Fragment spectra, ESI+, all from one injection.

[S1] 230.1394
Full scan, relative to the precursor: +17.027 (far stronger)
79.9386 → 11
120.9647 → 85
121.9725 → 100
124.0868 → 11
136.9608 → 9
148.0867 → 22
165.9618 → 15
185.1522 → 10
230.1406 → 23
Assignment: Best ion formula, uncertain: C12H16N5+. This ion alone may not settle the call. Some main peaks are unassigned, so the spectrum may be mixed. Observed at 14.9 min. Collision energy 40.

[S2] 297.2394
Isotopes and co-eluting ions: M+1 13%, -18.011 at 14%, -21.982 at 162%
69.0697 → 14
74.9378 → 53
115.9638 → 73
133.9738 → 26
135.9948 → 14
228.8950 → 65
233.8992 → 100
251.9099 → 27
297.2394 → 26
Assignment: Composition C16H34NaO3+; not identified further. This ion alone may not settle the call. Some main peaks are unassigned, so the spectrum may be mixed. Observed at 14.9 min. Collision energy 40.

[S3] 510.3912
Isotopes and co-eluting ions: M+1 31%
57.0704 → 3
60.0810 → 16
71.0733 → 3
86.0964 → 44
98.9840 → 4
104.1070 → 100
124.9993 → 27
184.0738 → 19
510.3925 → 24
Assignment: Ion C26H57NO6P+, likely [M+H]+ of C26H56NO6P; structure open. Class: Glycerophospholipids. Observed at 15.0 min. Collision energy 40.
Peaks: 60.0810: C3H10N+; 86.0964: C5H12N+; 98.9840: H4O4P+; 104.1070: C5H14NO+; 124.9993: C2H6O4P+; 184.0738: C5H15NO4P+; 510.3925: C26H57NO6P+ (precursor)

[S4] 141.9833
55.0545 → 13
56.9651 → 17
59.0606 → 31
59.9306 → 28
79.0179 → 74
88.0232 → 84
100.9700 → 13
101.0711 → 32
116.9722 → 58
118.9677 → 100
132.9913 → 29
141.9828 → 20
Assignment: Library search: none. No confident formula. Observed at 15.0 min. Collision energy 40.

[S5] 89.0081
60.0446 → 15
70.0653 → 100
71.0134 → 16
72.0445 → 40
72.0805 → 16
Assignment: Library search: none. No confident formula. The spectrum may be mixed. Observed at 15.0 min. Collision energy 40.

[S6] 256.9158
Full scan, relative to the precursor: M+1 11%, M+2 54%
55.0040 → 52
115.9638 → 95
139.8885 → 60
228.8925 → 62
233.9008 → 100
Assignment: Reads as inorganic or metal-containing ion. Observed at 15.1 min. Collision energy 40.

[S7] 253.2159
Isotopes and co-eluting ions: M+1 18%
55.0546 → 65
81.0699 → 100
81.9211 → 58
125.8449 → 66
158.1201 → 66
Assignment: Composition C16H29O2+; not identified further. Some main peaks are unassigned, so the spectrum may be mixed. Observed at 15.2 min. Collision energy 40.

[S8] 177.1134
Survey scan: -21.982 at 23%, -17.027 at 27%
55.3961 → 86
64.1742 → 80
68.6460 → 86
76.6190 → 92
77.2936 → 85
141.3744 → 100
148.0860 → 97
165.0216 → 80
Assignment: Best ion formula, uncertain: C9H13N4+. This ion alone may not settle the call. Some main peaks are unassigned, so the spectrum may be mixed. Observed at 15.3 min. Collision energy 40.

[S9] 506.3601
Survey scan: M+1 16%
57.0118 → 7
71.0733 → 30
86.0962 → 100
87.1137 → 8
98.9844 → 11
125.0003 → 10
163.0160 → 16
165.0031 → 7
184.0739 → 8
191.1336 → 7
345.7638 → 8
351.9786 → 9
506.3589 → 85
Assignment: Best ion formula, uncertain: C26H53NO6P+. Class: Glycerophospholipids. Observed at 15.5 min. Collision energy 40.
Peaks: 86.0962: C5H12N+; 98.9844: H4O4P+; 125.0003: C2H6O4P+; 163.0160: C5H8O4P+; 184.0739: C5H15NO4P+; 506.3589: C26H53NO6P+ (precursor)

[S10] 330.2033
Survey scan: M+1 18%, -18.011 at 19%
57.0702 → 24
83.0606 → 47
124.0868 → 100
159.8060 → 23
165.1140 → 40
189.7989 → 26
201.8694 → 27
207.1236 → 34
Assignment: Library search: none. No confident formula. Observed at 15.5 min. Collision energy 40.

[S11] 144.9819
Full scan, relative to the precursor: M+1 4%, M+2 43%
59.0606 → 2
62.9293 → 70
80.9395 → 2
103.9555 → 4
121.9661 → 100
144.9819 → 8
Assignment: Reads as inorganic or metal-containing ion. Observed at 15.6 min. Collision energy 40.

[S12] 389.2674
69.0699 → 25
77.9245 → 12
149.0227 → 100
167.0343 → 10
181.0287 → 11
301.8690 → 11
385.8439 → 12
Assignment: Ion C24H37O4+, likely [M+H]+ of C24H36O4; structure open. Class: Benzene and substituted derivatives. Observed at 15.8 min. Collision energy 40.
Peaks: 69.0699: C5H9+; 149.0227: C8H5O3+; 167.0343: C8H7O4+
Ranked candidates for C24H36O4 [M+H]+: 2-O-(2-cyclohexylethyl) 1-O-octyl benzene-1,2-dicarboxylate, CCCCCCCCOC(=O)c1ccccc1C(=O)OCCC1CCCCC1 (0.13); CCCCC(CC)COC(=O)c1ccccc1C(=O)OCCC1CCCCC1 (0.13); 2-O-(2-ethylcyclohexyl) 1-O-octyl benzene-1,2-dicarboxylate, CCCCCCCCOC(=O)c1ccccc1C(=O)OC1CCCCC1CC (0.05); other (0.69)

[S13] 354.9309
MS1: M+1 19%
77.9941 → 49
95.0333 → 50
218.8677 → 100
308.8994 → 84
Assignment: Reads as inorganic or metal-containing ion. This scan alone may not settle the call. Observed at 15.8 min. Collision energy 40.

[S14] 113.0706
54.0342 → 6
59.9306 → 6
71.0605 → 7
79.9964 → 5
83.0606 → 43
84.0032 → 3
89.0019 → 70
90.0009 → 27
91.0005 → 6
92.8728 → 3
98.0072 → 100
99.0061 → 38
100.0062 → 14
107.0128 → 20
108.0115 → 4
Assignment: Best ion formula, uncertain: C5H9N2O+. The call may need more than this one scan. Some main peaks are unassigned, so the spectrum may be mixed. The spectrum may be mixed. Observed at 15.8 min. Collision energy 40.

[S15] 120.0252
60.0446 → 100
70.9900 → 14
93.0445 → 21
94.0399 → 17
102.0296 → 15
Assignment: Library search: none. No confident formula. Observed at 15.9 min. Collision energy 40.

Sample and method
Organism or sample type: Canis lupus familiaris
Mass spectrometer: Thermo Q Exactive Orbitrap
Material: serum
This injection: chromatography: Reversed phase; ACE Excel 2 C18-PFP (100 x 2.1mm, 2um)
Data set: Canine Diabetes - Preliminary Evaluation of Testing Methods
